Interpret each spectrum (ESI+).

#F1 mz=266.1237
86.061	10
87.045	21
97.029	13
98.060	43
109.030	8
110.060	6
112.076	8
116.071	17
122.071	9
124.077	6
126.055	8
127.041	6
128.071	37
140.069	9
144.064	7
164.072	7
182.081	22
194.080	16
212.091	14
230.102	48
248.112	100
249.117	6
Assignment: Precursor loses 2 H2O to 230.102, C6H12O6 to 86.061. Fragment formulas: 230.102 C10H16NO5+, 182.081 C9H12NO3+, 128.071 C6H10NO2+, 116.071 C5H10NO2+, 98.060 C5H8NO+, 97.029 C5H5O2+. Ion C10H20NO7+, likely [M+H]+ of C10H19NO7; structure open. Likely class: Carboxylic acids and derivatives. Estimated probability 0.96. Retention time: 18 s.
Candidates for C10H19NO7 [M+H]+, with the chance of each: 1-[(3-carboxypropyl)amino]-1-deoxy-fructofuranose, O=C(O)CCCNCC1(O)OC(CO)C(O)C1O (0.30) | O=C(O)CCCNCC1(O)OCC(O)C(O)C1O (0.09) | O=C(O)CCCNC1C(O)OC(CO)C(O)C1O (0.06) | O=C(O)CCCNCC(=O)C(O)C(O)C(O)CO (0.04) | O=C(O)CCCNCC1OC(O)(CO)C(O)C1O (0.03) | something else (0.48)

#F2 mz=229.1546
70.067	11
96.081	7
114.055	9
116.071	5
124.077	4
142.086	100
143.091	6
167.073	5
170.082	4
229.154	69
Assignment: Fragment formulas: 142.086 C7H12NO2+, 114.055 C5H8NO2+. [M]+ of C11H21N2O3; best candidate, uncertain: Tmap, CC(C(=O)N1CCCC1C(=O)[O-])[N+](C)(C)C. Estimated probability 0.69. Retention time: 26 s.
Candidates, with the chance of each: Tmap, CC(C(=O)N1CCCC1C(=O)[O-])[N+](C)(C)C as [M]+ (0.69) | C[N+](C)(C)CCC(=O)N1CCCC1C(=O)O as [M]+ (in silico) (0.03) | something else (0.28)

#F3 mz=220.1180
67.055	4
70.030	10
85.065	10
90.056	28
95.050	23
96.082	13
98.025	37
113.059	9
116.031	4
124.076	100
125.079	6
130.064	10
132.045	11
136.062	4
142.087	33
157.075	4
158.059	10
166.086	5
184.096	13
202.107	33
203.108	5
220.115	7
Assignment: Precursor loses H2O to 202.107, 2 H2O to 184.096. Ion formula probably C9H18NO5+. The call may need more than this one scan. Estimated probability 0.63. Retention time: 40 s.
Candidates for C9H17NO5 [M+H]+, with the chance of each: pantothenic acid, CC(C)(CO)C(O)C(=O)NCCC(=O)O (0.51) | something else (0.49)

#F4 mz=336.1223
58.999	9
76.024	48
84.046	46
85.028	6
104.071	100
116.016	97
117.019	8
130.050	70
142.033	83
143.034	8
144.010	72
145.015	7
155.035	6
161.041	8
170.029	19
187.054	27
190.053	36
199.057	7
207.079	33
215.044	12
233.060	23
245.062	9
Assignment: Precursor loses C5H7NO3 to 207.079. Fragments: 116.016 C4H6NOS+, 104.071 C4H10NO2+. [M+H]+ of C12H21N3O6S; probably Glutathione ethyl ester, CCOC(=O)CNC(=O)C(CS)NC(=O)CCC(N)C(=O)O or a near isomer. Likely class: Carboxylic acids and derivatives. Estimated probability 0.78. Retention time: 44 s.
Candidates for C12H21N3O6S [M+H]+, with the chance of each: Glutathione ethyl ester, CCOC(=O)CNC(=O)C(CS)NC(=O)CCC(N)C(=O)O (0.78) | something else (0.22)

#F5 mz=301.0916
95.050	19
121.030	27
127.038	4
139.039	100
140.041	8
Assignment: Precursor loses C6H10O5 to 139.039. Fragments with one fitting formula: 139.039 C7H7O3+. No confident formula. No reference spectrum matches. Retention time: 49 s.

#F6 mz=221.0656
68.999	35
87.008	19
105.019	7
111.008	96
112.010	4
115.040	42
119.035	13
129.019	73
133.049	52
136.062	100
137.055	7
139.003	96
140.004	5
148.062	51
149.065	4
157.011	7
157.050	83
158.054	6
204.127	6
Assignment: Precursor loses CH2O2 + H2O to 157.050. Fragment formulas: 157.050 C7H9O4+, 129.019 C5H5O4+, 111.008 C5H3O3+. Ion C8H13O7+, likely [M+H]+ of C8H12O7; structure open. Likely class: Carboxylic acids and derivatives. Estimated probability 0.95. Retention time: 52 s.
Candidates for C8H12O7 [M+H]+, with the chance of each: 2-(2-ethoxy-2-oxoethyl)-2-hydroxybutanedioic acid, CCOC(=O)CC(O)(CC(=O)O)C(=O)O (0.40) | Citronensauredimethylester, COC(=O)CC(O)(CC(=O)OC)C(=O)O (0.04) | 3-ethoxycarbonyl-3-hydroxypentanedioic acid, CCOC(=O)C(O)(CC(=O)O)CC(=O)O (0.03) | something else (0.53)

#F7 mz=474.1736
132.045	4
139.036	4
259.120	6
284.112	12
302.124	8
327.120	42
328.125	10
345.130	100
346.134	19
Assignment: Precursor loses C5H7NO3 to 345.130. Main product ions: 345.130 C15H17N6O4+, 284.112 C13H18NO6+, 259.120 C13H15N4O2+, 132.045 C8H6NO+. [M+H]+ of C20H23N7O7, probably Folinic acid, Nc1nc(=O)c2c([nH]1)NCC(CNc1ccc(C(=O)NC(CCC(=O)O)C(=O)O)cc1)N2C=O. Likely class: Carboxylic acids and derivatives. Estimated probability 0.75. Retention time: 69 s.
Candidates for C20H23N7O7 [M+H]+, with the chance of each: Folinic acid, Nc1nc(=O)c2c([nH]1)NCC(CNc1ccc(C(=O)NC(CCC(=O)O)C(=O)O)cc1)N2C=O (0.75) | CN1C(=O)c2nc(N)nc(=O)n2CC1CNc1ccc(C(=O)NC(CCC(=O)O)C(=O)O)cc1 (0.05) | 10-Formyltetrahydrofolate, Nc1nc2c(c(=O)[nH]1)NC(CN(C=O)c1ccc(C(=O)NC(CCC(=O)O)C(=O)O)cc1)CN2 (0.03) | something else (0.17)

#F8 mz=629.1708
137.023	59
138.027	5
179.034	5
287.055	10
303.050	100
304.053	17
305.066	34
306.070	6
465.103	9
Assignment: Precursor loses C12H20O10 to 305.066. Main product ions: 465.103 C21H21O12+, 305.066 C15H13O7+, 303.050 C15H11O7+, 287.055 C15H11O6+, 179.034 C9H7O4+, 137.023 C7H5O3+. Ion C27H33O17+, likely [M+H]+ of C27H32O17; structure open. Estimated probability 0.87. Retention time: 79 s.

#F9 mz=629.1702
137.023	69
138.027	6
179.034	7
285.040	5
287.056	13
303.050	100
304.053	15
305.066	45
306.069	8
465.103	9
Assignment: Precursor loses C12H20O10 to 305.066. Peaks explained: 465.103 C21H21O12+, 305.066 C15H13O7+, 303.050 C15H11O7+, 287.056 C15H11O6+, 179.034 C9H7O4+, 137.023 C7H5O3+. Ion C27H33O17+, likely [M+H]+ of C27H32O17; structure open. Estimated probability 0.87. Retention time: 80 s.

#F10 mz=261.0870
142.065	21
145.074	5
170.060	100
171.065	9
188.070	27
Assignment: Assigned ions: 188.070 C11H10NO2+, 170.060 C11H8NO+. [M+H]+ of C13H12N2O4; best candidate, uncertain: O=C(O)C1Cc2c([nH]c3ccccc23)C(C(=O)O)N1. Estimated probability 0.59. Retention time: 96 s.
Candidates for C13H12N2O4 [M+H]+, with the chance of each: O=C(O)C1Cc2c([nH]c3ccccc23)C(C(=O)O)N1 (0.59) | something else (0.41)

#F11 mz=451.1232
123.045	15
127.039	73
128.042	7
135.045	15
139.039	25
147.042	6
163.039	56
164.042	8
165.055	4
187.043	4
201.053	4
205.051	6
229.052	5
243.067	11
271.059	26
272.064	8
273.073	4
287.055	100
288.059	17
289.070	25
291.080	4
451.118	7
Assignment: Precursor loses C6H10O5 to 289.070, C6H12O6 to 271.059. Fragments: 287.055 C15H11O6+, 163.039 C9H7O3+, 139.039 C7H7O3+, 127.039 C6H7O3+. Ion C21H23O11+, likely [M+H]+ of C21H22O11; structure open. Likely class: Flavonoids. Estimated probability 0.76. Retention time: 102 s.
Candidates for C21H22O11 [M+H]+, with the chance of each: Astilbin, CC1OC(OC2C(=O)c3c(O)cc(O)cc3OC2c2ccc(O)c(O)c2)C(O)C(O)C1O (0.12) | OCC1OC(OC2=Cc3c(O)cc(O)cc3OC2c2ccc(O)c(O)c2)C(O)C(O)C1O (0.04) | something else (0.84)

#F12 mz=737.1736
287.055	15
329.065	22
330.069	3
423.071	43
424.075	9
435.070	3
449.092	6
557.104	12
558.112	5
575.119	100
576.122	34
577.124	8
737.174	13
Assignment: Precursor loses C6H10O5 to 575.119. Fragment formulas: 575.119 C30H23O12+, 423.071 C22H15O9+, 329.065 C17H13O7+, 287.055 C15H11O6+. Tentatively OCC1OC(Oc2cc3c(O)cc(O)c(C4c5c(O)cc(O)cc5OC(c5ccc(O)c(O)c5)C4O)c3[o+]c2-c2ccc(O)c(O)c2)C(O)C(O)C1O or a related isomer (C36H33O17, [M]+). Estimated probability 0.54. Retention time: 103 s.
Candidates for C36H33O17 [M]+, with the chance of each: OCC1OC(Oc2cc3c(O)cc(O)c(C4c5c(O)cc(O)cc5OC(c5ccc(O)c(O)c5)C4O)c3[o+]c2-c2ccc(O)c(O)c2)C(O)C(O)C1O (0.54) | OCC1OC(OC2C(c3ccc(O)c(O)c3)Oc3cc(O)cc(O)c3C2c2c(O)cc(O)c3cc(O)c(-c4ccc(O)c(O)c4)[o+]c23)C(O)C(O)C1O (in silico) (0.03) | something else (0.43)

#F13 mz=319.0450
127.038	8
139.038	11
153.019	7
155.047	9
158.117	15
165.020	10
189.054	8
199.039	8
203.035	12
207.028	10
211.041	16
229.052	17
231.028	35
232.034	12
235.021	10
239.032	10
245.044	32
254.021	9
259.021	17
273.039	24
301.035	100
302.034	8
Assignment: Precursor loses H2O to 301.035, CH2O2 to 273.039, C2H2O3 to 245.044. Main product ions: 301.035 C15H9O7+, 231.028 C12H7O5+. Ion C15H11O8+, likely [M+H]+ of C15H10O8; structure open. Estimated probability 0.82. Retention time: 105 s.

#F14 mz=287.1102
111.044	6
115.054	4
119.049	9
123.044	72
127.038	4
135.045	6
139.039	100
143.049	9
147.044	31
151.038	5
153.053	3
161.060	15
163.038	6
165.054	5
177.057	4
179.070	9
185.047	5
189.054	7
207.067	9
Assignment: Fragments with one fitting formula: 111.044 C6H7O2+. Ranked ion formulas (unconfirmed): C11H20NaO7+, score 0.25. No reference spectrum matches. Retention time: 107 s.

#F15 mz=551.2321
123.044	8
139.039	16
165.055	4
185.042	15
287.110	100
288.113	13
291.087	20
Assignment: Fragments: 291.087 C15H15O6+, 287.110 C11H20NaO7+, 139.039 C7H7O3+. Ion formula probably C22H40NaO14+. Estimated probability 0.70. Retention time: 108 s.

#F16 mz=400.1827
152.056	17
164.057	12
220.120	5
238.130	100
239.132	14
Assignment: Precursor loses C6H10O5 to 238.130. Fragments: 238.130 C10H16N5O2+, 220.120 C10H14N5O+, 164.057 C6H6N5O+. Ion formula probably C16H26N5O7+. Estimated probability 0.69. Retention time: 110 s.

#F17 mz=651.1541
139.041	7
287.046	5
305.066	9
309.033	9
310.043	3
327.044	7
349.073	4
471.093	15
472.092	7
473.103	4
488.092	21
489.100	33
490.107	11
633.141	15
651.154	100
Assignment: Precursor loses C6H10O5 to 489.100. Ion C27H32NaO17+, likely [M+Na]+ of C27H32O17; structure open. A better scan would help confirm this. Estimated probability 0.88. Retention time: 110 s.

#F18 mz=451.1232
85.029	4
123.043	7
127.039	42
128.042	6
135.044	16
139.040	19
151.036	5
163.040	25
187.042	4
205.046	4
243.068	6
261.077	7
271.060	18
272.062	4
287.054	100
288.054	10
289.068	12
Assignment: Precursor loses C6H12O6 to 271.060. Assigned ions: 271.060 C15H11O5+, 163.040 C9H7O3+, 139.040 C7H7O3+, 127.039 C6H7O3+. Ion C21H23O11+, likely [M+H]+ of C21H22O11; structure open. Retention time: 111 s.

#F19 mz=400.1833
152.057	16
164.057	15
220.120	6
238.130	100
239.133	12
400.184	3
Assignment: Precursor loses C6H10O5 to 238.130. Ion formula probably C16H26N5O7+. Estimated probability 0.69. Retention time: 111 s.

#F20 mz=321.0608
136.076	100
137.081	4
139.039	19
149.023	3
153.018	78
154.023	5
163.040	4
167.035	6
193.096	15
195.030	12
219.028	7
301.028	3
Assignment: Fragment formulas: 153.018 C7H5O4+, 139.039 C7H7O3+. Composition C15H13O8+; not identified further. Much of the strong signal is not assigned to this ion. Retention time: 113 s.

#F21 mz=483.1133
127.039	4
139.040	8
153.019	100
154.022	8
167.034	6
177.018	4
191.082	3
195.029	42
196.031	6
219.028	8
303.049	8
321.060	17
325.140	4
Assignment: Precursor loses C6H10O5 to 321.060. Main product ions: 321.060 C15H13O8+, 195.029 C9H7O5+, 153.019 C7H5O4+, 139.040 C7H7O3+. Tentatively O=C1c2c(O)cc(O)cc2OC(c2cc(O)c(O)c(OC3OC(CO)C(O)C(O)C3O)c2)C1O or a related isomer (C21H22O13, [M+H]+). Likely class: Flavonoids. Estimated probability 0.50. Retention time: 114 s.

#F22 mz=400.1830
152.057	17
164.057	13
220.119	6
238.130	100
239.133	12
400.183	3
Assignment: Precursor loses C6H10O5 to 238.130. Fragments: 238.130 C10H16N5O2+, 220.119 C10H14N5O+, 164.057 C6H6N5O+, 152.057 C5H6N5O+. Ion formula probably C16H26N5O7+. Estimated probability 0.69. Retention time: 126 s.

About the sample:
Source given for the study: food metagenome
Instrument: maXis
Sample: food description: pomegranite; material: Pomegranate_raw; extract: ethanol; method: C18 RP-UHPLC, positive mode LC-MS/MS, Bruker maXis Impact
Data set: GFOP - Food - Plate22 grain complex
MassIVE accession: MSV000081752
